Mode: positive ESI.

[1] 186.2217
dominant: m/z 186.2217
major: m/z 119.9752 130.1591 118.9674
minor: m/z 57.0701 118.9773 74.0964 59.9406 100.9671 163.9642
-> Composition C12H28N+; not identified further. Elutes at 388 s.

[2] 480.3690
dominant: m/z 137.0598 [C8H9O2+]
major: m/z 401.3045 [C26H41O3+] 163.0753 [C10H11O2+] 419.3107 177.0911 [C11H13O2+]
minor: m/z 462.3431 95.0857 [C7H11+] 161.0951 [C11H13O+] 155.0109 55.0546 [C4H7+]
-> Ion C28H50NO5+, likely [M+NH4]+ of C28H46O5; structure open. This scan alone may not settle the call. Elutes at 388 s.

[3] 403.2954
dominant: m/z 403.2950 [precursor]
major: m/z 67.0543 [C5H7+] 114.0914 [C6H12NO+] 81.0699 [C6H9+] 147.0804 [C10H11O+] 131.1180 [C6H15N2O+]
minor: m/z 175.0752 [C11H11O2+] 273.1857 [C18H25O2+] 163.0756 [C10H11O2+] 72.0808 [C4H10N+]
-> Ion formula probably C24H39N2O3+. Elutes at 391 s.

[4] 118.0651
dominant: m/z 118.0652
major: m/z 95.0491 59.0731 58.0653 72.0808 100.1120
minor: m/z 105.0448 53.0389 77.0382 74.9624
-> Composition C8H8N+; not identified further. Elutes at 383 s.

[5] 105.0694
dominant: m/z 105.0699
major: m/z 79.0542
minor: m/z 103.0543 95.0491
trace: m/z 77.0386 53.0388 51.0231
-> Composition C8H9+; not identified further. Elutes at 372 s.

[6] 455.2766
dominant: m/z 98.9842 [H4O4P+] 155.0104 [C3H8O5P+]
major: m/z 229.0466 [C6H14O7P+] 173.0211 [C3H10O6P+]
minor: m/z 57.0337 [C3H5O+] 69.0700 [C5H9+] 83.0854 [C6H11+] 55.0544 [C4H7+] 57.0700 [C4H9+] 111.1168 [C8H15+]
-> Tentatively the lipid LPG O-15:1 (C21H43O8P, [M+H]+). Elutes at 378 s.

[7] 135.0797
dominant: m/z 107.0855 [C8H11+]
minor: m/z 135.0806 [precursor] 105.0698 [C8H9+] 109.0648 [C7H9O+] 107.0494 [C7H7O+] 79.0541 [C6H7+] 119.0604
-> Ion C9H11O+, likely [M+H]+ of C9H10O; structure open. Class: Benzene and substituted derivatives. Elutes at 397 s.
Possible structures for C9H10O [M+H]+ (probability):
  3,4-Dimethylbenzaldehyde, Cc1ccc(C=O)cc1C, p=15%
  2,4-Dimethylbenzaldehyde, Cc1ccc(C=O)c(C)c1, p=7%
  3,5-Dimethylbenzaldehyde, Cc1cc(C)cc(C=O)c1, p=4%
  something else, p=74%

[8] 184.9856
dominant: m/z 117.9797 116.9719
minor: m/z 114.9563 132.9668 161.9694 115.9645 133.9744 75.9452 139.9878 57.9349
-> Likely inorganic or metal-containing ion. Elutes at 365 s.

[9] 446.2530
dominant: m/z 119.0855 [C9H11+]
major: m/z 135.0804 [C9H11O+] 107.0855 [C8H11+]
minor: m/z 69.0335 [C4H5O+] 415.2125 [C24H31O6+]
trace: m/z 281.1373 129.0547 85.0284 83.0490 105.0700
-> Ion C25H36NO6+, likely [M+NH4]+ of C25H32O6; structure open. Elutes at 396 s.
Possible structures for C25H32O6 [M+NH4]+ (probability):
  Cc1ccc(C2OC(C(O)CO)C3OC(c4ccc(C)c(C)c4)OC(C)C3O2)cc1C, p=13%
  Cc1ccc(C2OC3COC(c4ccc(C(C)C)cc4)OC3C(C(O)CO)O2)cc1C, p=9%
  Cc1ccc(C2OCC3OC(c4ccc(C(C)C)cc4)OC(C(O)CO)C3O2)cc1C, p=5%
  something else, p=73%

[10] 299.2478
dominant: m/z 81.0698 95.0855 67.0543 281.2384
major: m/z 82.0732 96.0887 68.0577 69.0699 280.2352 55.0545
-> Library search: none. Formula: undetermined. Neutral losses: H2O to 281.2384. Small ions: 95.0855 C7H11+, 81.0698 C6H9+, 69.0699 C5H9+, 67.0543 C5H7+, 55.0545 C4H7+. Elutes at 382 s.

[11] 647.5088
dominant: m/z 279.2317 [C18H31O2+] 297.2422 [C18H33O3+] 81.0699 [C6H9+] 95.0855 [C7H11+] 67.0542 [C5H7+]
major: m/z 109.1012 [C8H13+] 69.0699 [C5H9+] 261.2202 79.0541 [C6H7+] 93.0698 [C7H9+]
-> Ion formula probably C36H71O9+. This ion alone may not settle the call. Elutes at 395 s.

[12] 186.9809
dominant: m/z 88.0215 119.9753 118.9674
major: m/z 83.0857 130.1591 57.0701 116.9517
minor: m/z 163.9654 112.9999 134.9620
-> Likely inorganic or metal-containing ion. Elutes at 377 s.

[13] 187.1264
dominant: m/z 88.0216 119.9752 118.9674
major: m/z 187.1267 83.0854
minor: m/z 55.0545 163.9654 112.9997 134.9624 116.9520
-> [M+H]+ of C9H18N2S, probably 3-cyclohexyl-1,1-dimethylthiourea, CN(C)C(=S)NC1CCCCC1. Elutes at 355 s.

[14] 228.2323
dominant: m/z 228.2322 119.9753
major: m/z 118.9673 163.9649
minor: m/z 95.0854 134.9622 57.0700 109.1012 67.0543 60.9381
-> Likely inorganic or metal-containing ion. Elutes at 377 s.

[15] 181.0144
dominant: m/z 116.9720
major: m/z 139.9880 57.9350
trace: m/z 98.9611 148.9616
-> Likely inorganic or metal-containing ion. Elutes at 378 s.

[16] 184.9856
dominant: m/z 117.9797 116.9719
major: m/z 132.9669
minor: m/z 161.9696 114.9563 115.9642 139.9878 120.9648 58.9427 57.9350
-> Likely inorganic or metal-containing ion. Elutes at 389 s.

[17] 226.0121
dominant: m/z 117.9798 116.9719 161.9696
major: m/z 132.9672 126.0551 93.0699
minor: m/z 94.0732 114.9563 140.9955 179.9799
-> Likely inorganic or metal-containing ion. Elutes at 360 s.

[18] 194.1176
dominant: m/z 135.0441 [C8H7O2+] 194.1177 [precursor]
major: m/z 58.0654 [C3H8N+] 107.0493 [C7H7O+]
minor: m/z 149.0596 [C9H9O2+] 58.0678 105.0701 [C8H9+] 91.0664
trace: m/z 180.0113 175.0350
-> Tentatively (4-carboxyphenyl)methyl-trimethylazanium, C[N+](C)(C)Cc1ccc(C(=O)O)cc1 (C11H16NO2, [M]+). Elutes at 363 s.
Possible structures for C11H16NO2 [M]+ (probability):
  (4-carboxyphenyl)methyl-trimethylazanium, C[N+](C)(C)Cc1ccc(C(=O)O)cc1, p=56%
  (3-carboxyphenyl)methyl-trimethylazanium, C[N+](C)(C)Cc1cccc(C(=O)O)c1, p=6%
  something else, p=38%

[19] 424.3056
dominant: m/z 371.2580 [C24H35O3+]
major: m/z 353.2456
minor: m/z 335.2348 95.0854 [C7H11+] 81.0699 [C6H9+] 119.0851 [C9H11+] 93.0695 [C7H9+] 199.1484 [C15H19+] 424.3055 [precursor] 85.0649 [C5H9O+]
-> Ion C24H42NO5+, likely [M+NH4]+ of C24H38O5; structure open. Elutes at 364 s.
Possible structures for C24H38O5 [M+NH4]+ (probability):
  3beta,7alpha,12alpha-Trihydroxychol-5-en-24-oic Acid, CC(CCC(=O)O)C1CCC2C3C(O)C=C4CC(O)CCC4(C)C3CC(O)C12C, p=21%
  something else, p=79%

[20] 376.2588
dominant: m/z 376.2591 [precursor]
major: m/z 57.0701 [C4H9+ (piece *C(C)(C)C)]
minor: m/z 302.1862 [C17H24N3O2+] 209.1282 [C11H17N2O2+] 292.2018 [C16H26N3O2+ (piece *Nc1cc(NC(=O)C(C)(C)C)cc(NC(=O)C(C)(C)C)c1)] 293.1860 [C16H25N2O3+] 275.1750 [C16H23N2O2+ (piece *c1cc(NC(=O)C(C)(C)C)cc(NC(=O)C(C)(C)C)c1)] 125.0707 [C6H9N2O+] 218.1289 [C12H16N3O+]
trace: m/z 126.0549 [C6H8NO2+]
-> [M+H]+ of C21H33N3O3, probably CC(C)(C)C(=O)Nc1cc(NC(=O)C(C)(C)C)cc(NC(=O)C(C)(C)C)c1. Class: Benzene and substituted derivatives. Elutes at 383 s.
Possible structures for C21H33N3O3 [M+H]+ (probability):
  CC(C)(C)C(=O)Nc1cc(NC(=O)C(C)(C)C)cc(NC(=O)C(C)(C)C)c1, p=75%
  something else, p=25%

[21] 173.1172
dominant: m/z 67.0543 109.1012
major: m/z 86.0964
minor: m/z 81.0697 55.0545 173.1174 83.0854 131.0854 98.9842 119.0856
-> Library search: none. Formula: undetermined. Neutral losses: CH2O2 + H2O to 109.1012. Small ions: 109.1012 C8H13+, 83.0854 C6H11+, 81.0697 C6H9+, 67.0543 C5H7+, 55.0545 C4H7+. Elutes at 383 s.

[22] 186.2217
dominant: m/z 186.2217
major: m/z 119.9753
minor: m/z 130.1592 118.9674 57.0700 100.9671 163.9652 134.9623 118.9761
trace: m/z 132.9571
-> Composition C12H28N+; not identified further. Elutes at 359 s.

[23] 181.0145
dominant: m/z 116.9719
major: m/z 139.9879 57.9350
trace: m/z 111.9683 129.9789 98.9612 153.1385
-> Likely inorganic or metal-containing ion. Elutes at 349 s.

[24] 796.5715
dominant: m/z 389.2687 [C24H37O4+] 371.2576 [C24H35O3+] 325.2523 [C23H33O+]
major: m/z 391.2826 147.1171 [C11H15+] 309.2581 [C23H33+] 145.1014 [C11H13+] 406.2953 [C24H40NO4+] 390.2707 355.2620 [C24H35O2+]
-> Ion formula probably C48H78NO8+. Elutes at 391 s.

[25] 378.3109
dominant: m/z 378.3109 [precursor]
major: m/z 305.2950 [C20H37N2+] 95.0603 [C5H7N2+] 332.3055 [C21H38N3+]
minor: m/z 122.0838 [C7H10N2+•] 334.3212 [C21H40N3+] 83.0603 [C4H7N2+] 122.0712 [C6H8N3+] 57.0701 [C4H9+] 303.2786 [C20H35N2+]
-> Composition C22H40N3O2+; not identified further. Class: Carboxylic acids and derivatives. This scan alone may not settle the call. Elutes at 382 s.
Possible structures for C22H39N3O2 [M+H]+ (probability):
  CCCCCCC=CCCCCCCCCNC(Cc1cnc[nH]1)C(=O)O (in silico), p=6%
  CCCCCCCCCCCCCCCC1NC(C(=O)O)Cc2[nH]cnc21 (in silico), p=5%
  something else, p=89%

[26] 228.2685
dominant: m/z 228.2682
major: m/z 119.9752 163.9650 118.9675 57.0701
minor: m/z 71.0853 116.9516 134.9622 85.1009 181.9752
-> Ion formula probably C15H34N+. Elutes at 393 s.

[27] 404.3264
dominant: m/z 404.3277 [precursor]
major: m/z 105.0698 [C8H9+] 358.3212 [C23H40N3+] 95.0603 [C5H7N2+] 331.3109 [C22H39N2+]
minor: m/z 121.0648 [C8H9O+] 93.0698 [C7H9+] 67.0542 [C5H7+] 96.0678 121.0756 [C7H9N2+]
-> Ion formula probably C24H42N3O2+. Elutes at 394 s.

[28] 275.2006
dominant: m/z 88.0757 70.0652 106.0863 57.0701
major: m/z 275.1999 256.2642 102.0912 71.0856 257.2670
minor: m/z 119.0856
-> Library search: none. Formula: undetermined. Small ions: 119.0856 C9H11+, 71.0856 C5H11+, 70.0652 C4H8N+, 57.0701 C4H9+. Elutes at 354 s.

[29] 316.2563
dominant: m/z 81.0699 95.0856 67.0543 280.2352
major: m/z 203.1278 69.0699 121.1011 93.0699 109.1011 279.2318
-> [M+H]+ of C18H34O4, probably Dibutyl sebacate, CCCCOC(=O)CCCCCCCCC(=O)OCCCC. What was isolated is the M+1 isotope of that ion. Elutes at 390 s.

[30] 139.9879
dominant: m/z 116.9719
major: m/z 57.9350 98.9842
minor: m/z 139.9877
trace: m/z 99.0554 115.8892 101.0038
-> Likely inorganic or metal-containing ion. Elutes at 380 s.

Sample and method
Sample origin: Mus musculus
Instrument: Q Exactive
Study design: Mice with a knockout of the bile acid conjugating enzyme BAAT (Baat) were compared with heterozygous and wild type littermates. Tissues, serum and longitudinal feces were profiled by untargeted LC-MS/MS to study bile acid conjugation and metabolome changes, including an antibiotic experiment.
Extract: 70% methanol
Material: feces
Genotype: heterozygous Baat knockout
Title: BAAT knockout mouse metabolome
Tags: Mouse, bile acid, BAAT
Repository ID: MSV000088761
